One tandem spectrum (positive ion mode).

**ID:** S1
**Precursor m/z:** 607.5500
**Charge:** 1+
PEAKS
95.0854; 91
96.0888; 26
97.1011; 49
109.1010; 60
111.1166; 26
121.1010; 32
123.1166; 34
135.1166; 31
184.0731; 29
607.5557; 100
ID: Low-mass fragments fit 135.1166 C10H15+, 123.1166 C9H15+, 121.1010 C9H13+, 111.1166 C8H15+, 109.1010 C8H13+, 97.1011 C7H13+, 95.0854 C7H11+. No formula scored well. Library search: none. Observed at 28.4 min.

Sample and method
Sample origin: Homo sapiens
Acquired on: LTQ Orbitrap Velos
Preparation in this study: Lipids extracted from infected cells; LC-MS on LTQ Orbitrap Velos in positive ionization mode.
Run details: dose: MOI 5; method: lipidomics, positive ionization, LTQ Orbitrap Velos; strain: 2B4; time: 60 h post-infection; material: cells; treatment: mock infection
Data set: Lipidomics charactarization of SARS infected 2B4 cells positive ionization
Tags: proteomics
